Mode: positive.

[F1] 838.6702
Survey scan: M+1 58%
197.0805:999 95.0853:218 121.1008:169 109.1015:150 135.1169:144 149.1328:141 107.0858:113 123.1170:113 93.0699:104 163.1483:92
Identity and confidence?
Fragments with one fitting formula: 163.1483 C12H19+, 135.1169 C10H15+, 123.1170 C9H15+, 121.1008 C9H13+, 107.0858 C8H11+, 95.0853 C7H11+, 93.0699 C7H9+. It comes off at 1167 s. CE 30.

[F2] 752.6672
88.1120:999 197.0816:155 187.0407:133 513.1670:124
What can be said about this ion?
Tentative composition C46H88NO6+. The selected precursor is its M+2 isotope peak. It comes off at 1167 s. CE 30.

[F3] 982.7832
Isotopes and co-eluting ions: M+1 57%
575.5039:999[C37H67O4+] 310.3094:313[C20H40NO+] 576.5117:114[C33H71NO4P+] 589.5211:99 123.1167:71[C9H15+] 109.1010:60[C8H13+] 534.1362:54 549.5918:54 162.1357:53 137.1779:47
Which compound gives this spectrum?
[M+H]+ of C57H108NO9P; a weak lead is CCCCCCC=CCCCCCCCC(=O)OC(COC(=O)CCCCCCCC=CCCCCCCCC)COP(=O)(O)OCCNC(=O)CCCCCCCCCCCCCCCCC or something close to it. Class: Glycerophospholipids. It comes off at 1167 s. CE 30.

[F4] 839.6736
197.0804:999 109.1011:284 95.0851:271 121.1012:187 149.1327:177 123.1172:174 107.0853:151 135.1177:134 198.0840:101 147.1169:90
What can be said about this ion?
Fragments with one fitting formula: 149.1327 C11H17+, 147.1169 C11H15+, 121.1012 C9H13+, 109.1011 C8H13+, 107.0853 C8H11+, 95.0851 C7H11+. It comes off at 1167 s. CE 30.

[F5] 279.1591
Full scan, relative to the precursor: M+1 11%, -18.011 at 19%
149.0232:999[C8H5O3+] 53.5734:73 64.7689:62 242.7772:60 63.5075:57
Annotation?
C16H23O4+; most likely C16H22O4 as [M+H]+. No structure assigned. Class: Benzene and substituted derivatives. A better scan would help confirm this. It comes off at 1168 s. CE 30.
Possible structures for C16H22O4 [M+H]+ (probability): Dibutyl phthalate, CCCCOC(=O)c1ccccc1C(=O)OCCCC (0.29); Diisobutyl phthalate, CC(C)COC(=O)c1ccccc1C(=O)OCC(C)C (0.14); Octyl hydrogen phthalate, CCCCCCCCOC(=O)c1ccccc1C(=O)O (0.04); something else (0.53)

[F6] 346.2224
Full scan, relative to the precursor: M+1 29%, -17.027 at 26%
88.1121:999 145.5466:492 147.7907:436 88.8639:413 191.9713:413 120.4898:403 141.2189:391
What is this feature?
Tentative composition C17H32NO6+. A better scan would help confirm this. Some main peaks are unassigned, so the spectrum may be mixed. It comes off at 1168 s. CE 30.

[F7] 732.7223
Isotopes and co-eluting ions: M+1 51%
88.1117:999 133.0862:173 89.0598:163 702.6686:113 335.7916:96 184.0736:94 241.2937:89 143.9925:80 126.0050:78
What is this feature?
Fragments with one fitting formula: 89.0598 C4H9O2+, 88.1117 C5H14N+. Often a marker: 89.0598 (polyethylene glycol unit); isomers are possible. It comes off at 1168 s. CE 30.

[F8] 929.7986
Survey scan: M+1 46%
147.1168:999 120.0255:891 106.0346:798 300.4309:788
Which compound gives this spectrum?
Tentative composition C58H106NO7+. The selected precursor is its M+1 isotope peak. It comes off at 1168 s. CE 30.

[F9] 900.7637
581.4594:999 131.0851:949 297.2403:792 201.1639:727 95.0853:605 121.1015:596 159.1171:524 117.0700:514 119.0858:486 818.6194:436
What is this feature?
Fragments with one fitting formula: 131.0851 C10H11+, 117.0700 C9H9+, 95.0853 C7H11+. The spectrum may be mixed. It comes off at 1169 s. CE 30.

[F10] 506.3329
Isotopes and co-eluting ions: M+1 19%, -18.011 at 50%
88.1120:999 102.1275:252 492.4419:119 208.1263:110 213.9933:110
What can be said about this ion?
Fragments with one fitting formula: 102.1275 C6H16N+, 88.1120 C5H14N+. It comes off at 1170 s. CE 30.

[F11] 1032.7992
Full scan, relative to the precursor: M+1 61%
626.5229:999 310.3102:899[C20H40NO+] 625.5173:662 341.3047:653[C21H41O3+] 311.3123:362 342.3087:328 131.0859:125[C10H11+] 119.0857:118[C9H11+] 109.1014:105[C8H13+] 117.0699:88[C9H9+]
What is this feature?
Ion formula C61H111NO9P+; adduct and structure open. It comes off at 1170 s. CE 30.

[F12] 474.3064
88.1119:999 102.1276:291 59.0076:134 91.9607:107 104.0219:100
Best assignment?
Fragments with one fitting formula: 102.1276 C6H16N+, 88.1119 C5H14N+. The spectrum may be mixed. It comes off at 1170 s. CE 30.

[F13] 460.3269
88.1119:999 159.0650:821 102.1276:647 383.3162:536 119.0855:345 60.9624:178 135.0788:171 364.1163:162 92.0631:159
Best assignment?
Fragments with one fitting formula: 159.0650 C7H11O4+, 119.0855 C9H11+, 102.1276 C6H16N+, 88.1119 C5H14N+. Formula candidates: C24H46NO7+ 0.37. The spectrum may be mixed. It comes off at 1170 s. CE 30.

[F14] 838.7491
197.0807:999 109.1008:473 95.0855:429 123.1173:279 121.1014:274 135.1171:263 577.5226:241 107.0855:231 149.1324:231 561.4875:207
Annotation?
Fragments with one fitting formula: 149.1324 C11H17+, 135.1171 C10H15+, 121.1014 C9H13+, 109.1008 C8H13+, 107.0855 C8H11+, 95.0855 C7H11+. The spectrum may be mixed. It comes off at 1170 s. CE 30.

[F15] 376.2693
88.1119:999[C5H14N+] 293.8249:212 349.3356:187 102.1283:181[C6H16N+] 59.0605:175 137.0859:170
Best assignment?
Tentative composition C19H38NO6+. A better scan would help confirm this. The spectrum may be mixed. It comes off at 1170 s. CE 30.

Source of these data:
Instrument: Thermo Orbitrap ID-X Tribrid
Run type: pooled QC
Method: positive mode lipidomics, C18
Run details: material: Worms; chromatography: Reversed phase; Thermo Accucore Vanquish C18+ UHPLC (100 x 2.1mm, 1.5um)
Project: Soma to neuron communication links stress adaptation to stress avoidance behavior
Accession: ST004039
